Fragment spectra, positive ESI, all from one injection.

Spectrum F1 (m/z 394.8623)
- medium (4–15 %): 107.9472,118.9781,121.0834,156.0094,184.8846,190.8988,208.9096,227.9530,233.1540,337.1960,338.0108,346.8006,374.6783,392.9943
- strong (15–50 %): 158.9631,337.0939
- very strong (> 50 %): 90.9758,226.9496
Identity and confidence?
Reads as inorganic or metal-containing ion. Elutes at 836 s.

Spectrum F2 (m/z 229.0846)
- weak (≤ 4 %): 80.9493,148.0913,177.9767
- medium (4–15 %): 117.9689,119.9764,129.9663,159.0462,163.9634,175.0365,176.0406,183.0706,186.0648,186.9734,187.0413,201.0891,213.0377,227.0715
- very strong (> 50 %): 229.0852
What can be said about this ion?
Composition C14H13O3+; not identified further. This scan alone may not settle the call. Elutes at 787 s.

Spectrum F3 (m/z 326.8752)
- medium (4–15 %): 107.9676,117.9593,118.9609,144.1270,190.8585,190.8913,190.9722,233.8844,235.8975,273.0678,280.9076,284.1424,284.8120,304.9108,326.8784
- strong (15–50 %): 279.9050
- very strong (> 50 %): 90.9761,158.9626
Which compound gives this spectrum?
Reads as inorganic or metal-containing ion. This scan alone may not settle the call. Elutes at 862 s.

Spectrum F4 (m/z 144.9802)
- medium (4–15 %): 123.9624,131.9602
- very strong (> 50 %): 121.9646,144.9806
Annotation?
Reads as inorganic or metal-containing ion. Elutes at 840 s.

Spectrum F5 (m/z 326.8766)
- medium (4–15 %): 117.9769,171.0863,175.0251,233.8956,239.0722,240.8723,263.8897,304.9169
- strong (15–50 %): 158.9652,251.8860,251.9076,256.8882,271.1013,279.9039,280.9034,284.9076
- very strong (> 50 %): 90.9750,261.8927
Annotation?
Reads as inorganic or metal-containing ion. This scan alone may not settle the call. Elutes at 813 s.

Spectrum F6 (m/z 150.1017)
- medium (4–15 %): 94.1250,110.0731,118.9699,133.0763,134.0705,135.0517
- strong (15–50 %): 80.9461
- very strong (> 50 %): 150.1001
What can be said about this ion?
Ion formula probably C8H12N3+. This scan alone may not settle the call. Elutes at 835 s.

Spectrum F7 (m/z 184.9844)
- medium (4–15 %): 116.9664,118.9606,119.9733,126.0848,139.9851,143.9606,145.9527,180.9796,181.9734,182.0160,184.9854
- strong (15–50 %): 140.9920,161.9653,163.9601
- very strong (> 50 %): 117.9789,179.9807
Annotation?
Reads as inorganic or metal-containing ion. Elutes at 845 s.

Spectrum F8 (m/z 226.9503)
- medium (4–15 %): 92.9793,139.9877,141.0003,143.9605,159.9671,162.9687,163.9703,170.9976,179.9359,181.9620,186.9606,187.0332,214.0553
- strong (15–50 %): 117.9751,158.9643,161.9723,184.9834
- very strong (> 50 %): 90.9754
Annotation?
Reads as inorganic or metal-containing ion. This scan alone may not settle the call. Elutes at 844 s.

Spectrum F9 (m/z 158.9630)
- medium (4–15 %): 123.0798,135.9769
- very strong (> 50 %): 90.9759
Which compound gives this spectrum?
Probably not a sample metabolite as such: salt cluster ion, C2H2O4Na3+. This scan alone may not settle the call. Elutes at 875 s.

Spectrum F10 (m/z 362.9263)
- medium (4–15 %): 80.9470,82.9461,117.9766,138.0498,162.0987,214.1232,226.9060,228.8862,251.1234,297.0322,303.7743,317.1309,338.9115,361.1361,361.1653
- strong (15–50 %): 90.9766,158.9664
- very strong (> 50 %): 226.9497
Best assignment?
Reads as inorganic or metal-containing ion. This scan alone may not settle the call. Elutes at 853 s.

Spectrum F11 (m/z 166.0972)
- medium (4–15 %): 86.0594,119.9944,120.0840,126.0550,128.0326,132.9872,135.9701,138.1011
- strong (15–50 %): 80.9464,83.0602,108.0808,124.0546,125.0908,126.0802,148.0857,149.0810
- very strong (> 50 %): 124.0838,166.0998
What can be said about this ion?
Composition C8H12N3O+; not identified further. This scan alone may not settle the call. Elutes at 856 s.

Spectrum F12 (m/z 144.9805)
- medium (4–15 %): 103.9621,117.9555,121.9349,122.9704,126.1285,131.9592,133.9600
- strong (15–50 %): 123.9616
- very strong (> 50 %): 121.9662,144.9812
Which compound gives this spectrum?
Reads as inorganic or metal-containing ion. Elutes at 804 s.

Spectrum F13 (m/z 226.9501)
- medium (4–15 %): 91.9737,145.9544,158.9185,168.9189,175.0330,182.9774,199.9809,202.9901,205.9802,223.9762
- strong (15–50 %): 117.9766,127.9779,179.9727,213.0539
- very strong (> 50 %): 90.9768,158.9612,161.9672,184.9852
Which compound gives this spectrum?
Reads as inorganic or metal-containing ion. Elutes at 813 s.

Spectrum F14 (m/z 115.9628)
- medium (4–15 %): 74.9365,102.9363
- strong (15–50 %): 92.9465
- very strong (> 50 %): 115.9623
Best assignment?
Reads as inorganic or metal-containing ion. This scan alone may not settle the call. Elutes at 773 s.

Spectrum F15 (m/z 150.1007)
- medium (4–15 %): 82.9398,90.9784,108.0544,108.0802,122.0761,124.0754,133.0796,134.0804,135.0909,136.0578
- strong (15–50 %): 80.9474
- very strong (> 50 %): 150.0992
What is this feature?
Fragments with one fitting formula: 134.0804 C5H12NO3+, 108.0802 C7H10N+. Elutes at 872 s.

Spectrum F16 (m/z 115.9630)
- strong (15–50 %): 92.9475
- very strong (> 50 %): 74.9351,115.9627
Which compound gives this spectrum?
Reads as inorganic or metal-containing ion. This scan alone may not settle the call. Elutes at 808 s.

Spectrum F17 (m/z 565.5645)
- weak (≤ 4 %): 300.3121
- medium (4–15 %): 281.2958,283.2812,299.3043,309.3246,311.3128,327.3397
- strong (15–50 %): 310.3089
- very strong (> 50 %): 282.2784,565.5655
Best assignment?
Likely N-[2-(hexadecanoylamino)ethyl]octadecanamide, CCCCCCCCCCCCCCCCCC(=O)NCCNC(=O)CCCCCCCCCCCCCCC or a close isomer (C36H72N2O2, [M+H]+). Likely class: Fatty Acyls. Elutes at 784 s.
Assigned peaks: m/z 565.5655 precursor; m/z 310.3089 C20H40NO+; m/z 309.3246 C20H41N2+; m/z 299.3043 C18H39N2O+; m/z 282.2784 C18H36NO+
Chance of each structure for C36H72N2O2 [M+H]+: N-[2-(hexadecanoylamino)ethyl]octadecanamide, CCCCCCCCCCCCCCCCCC(=O)NCCNC(=O)CCCCCCCCCCCCCCC (73%); not listed (27%)

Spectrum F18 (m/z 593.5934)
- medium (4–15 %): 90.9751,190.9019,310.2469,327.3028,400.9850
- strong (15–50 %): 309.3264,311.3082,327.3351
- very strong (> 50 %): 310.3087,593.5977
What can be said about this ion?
Tentatively CCCCCCCCCCCCCCCCCC(=O)NCCNC(=O)CCCCCCCCCCCCCCCCC or a related isomer (C38H76N2O2, [M+H]+). Likely class: Fatty Acyls. This scan alone may not settle the call. Elutes at 780 s.
Assigned peaks: m/z 593.5977 precursor; m/z 327.3351 C20H43N2O+; m/z 310.3087 C20H40NO+; m/z 309.3264 C20H41N2+
Chance of each structure for C38H76N2O2 [M+H]+: CCCCCCCCCCCCCCCCCC(=O)NCCNC(=O)CCCCCCCCCCCCCCCCC (66%); not listed (34%)

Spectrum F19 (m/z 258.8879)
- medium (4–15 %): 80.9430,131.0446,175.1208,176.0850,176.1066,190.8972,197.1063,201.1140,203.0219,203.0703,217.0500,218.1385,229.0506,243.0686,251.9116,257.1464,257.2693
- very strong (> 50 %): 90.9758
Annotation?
Probably not a sample metabolite as such: salt cluster ion, CH5O4Cl2Na3K+. This scan alone may not settle the call. Elutes at 849 s.

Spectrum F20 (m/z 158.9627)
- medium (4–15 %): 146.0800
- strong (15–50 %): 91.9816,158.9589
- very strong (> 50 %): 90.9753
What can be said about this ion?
Probably not a sample metabolite as such: salt cluster ion, C2H2O4Na3+. This scan alone may not settle the call. Elutes at 842 s.

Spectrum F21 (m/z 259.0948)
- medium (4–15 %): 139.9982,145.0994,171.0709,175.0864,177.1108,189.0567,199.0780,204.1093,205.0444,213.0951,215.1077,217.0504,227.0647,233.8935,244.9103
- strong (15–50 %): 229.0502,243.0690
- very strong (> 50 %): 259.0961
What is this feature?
Composition C15H15O4+; not identified further. This scan alone may not settle the call. Elutes at 786 s.

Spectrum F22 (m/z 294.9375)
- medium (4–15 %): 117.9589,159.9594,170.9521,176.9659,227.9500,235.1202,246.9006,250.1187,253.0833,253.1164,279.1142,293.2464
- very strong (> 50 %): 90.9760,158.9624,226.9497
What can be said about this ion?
Reads as inorganic or metal-containing ion. Elutes at 874 s.

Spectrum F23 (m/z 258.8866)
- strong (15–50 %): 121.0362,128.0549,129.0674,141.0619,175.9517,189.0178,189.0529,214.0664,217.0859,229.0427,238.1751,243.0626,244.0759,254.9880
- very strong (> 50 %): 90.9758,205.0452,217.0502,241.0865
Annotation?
Reads as inorganic or metal-containing ion. This scan alone may not settle the call. Elutes at 817 s.

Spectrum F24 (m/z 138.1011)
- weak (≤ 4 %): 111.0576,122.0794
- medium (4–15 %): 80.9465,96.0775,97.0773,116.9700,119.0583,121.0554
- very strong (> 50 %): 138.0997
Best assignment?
Ion formula probably C5H13N3Na+. This scan alone may not settle the call. Elutes at 808 s.

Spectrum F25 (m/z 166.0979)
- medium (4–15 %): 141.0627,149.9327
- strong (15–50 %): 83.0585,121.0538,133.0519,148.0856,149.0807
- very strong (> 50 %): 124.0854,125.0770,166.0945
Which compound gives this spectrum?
Ion C8H12N3O+, likely [M+H]+ of C8H11N3O; structure open. This scan alone may not settle the call. Elutes at 788 s.
Assigned peaks: m/z 166.0945 precursor; m/z 148.0856 C8H10N3+ loss of H2O; m/z 124.0854 C6H10N3+ loss of C2H2O; m/z 83.0585 C4H7N2+ loss of C4H5NO
Chance of each structure for C8H11N3O [M+H]+: N-(2,5-dimethylpyrimidin-4-yl)acetamide, CC(=O)Nc1nc(C)ncc1C (in silico) (7%); CC(=O)Nc1cnc(C)nc1C (in silico) (3%); CC(=O)Nc1nc(C)cnc1C (in silico) (3%); not listed (87%)

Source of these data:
Sample origin: Citrus sinensis
Instrument: maXis 4G
Study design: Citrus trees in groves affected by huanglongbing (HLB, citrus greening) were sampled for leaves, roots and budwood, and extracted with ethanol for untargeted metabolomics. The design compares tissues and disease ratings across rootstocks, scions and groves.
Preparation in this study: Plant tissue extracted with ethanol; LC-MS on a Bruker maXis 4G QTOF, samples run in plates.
Sample: hlb disease rating: 3; strain: Parson Brown; health: Sick; genotype: rootstock: Sour Orange; material: Budwood
Dataset: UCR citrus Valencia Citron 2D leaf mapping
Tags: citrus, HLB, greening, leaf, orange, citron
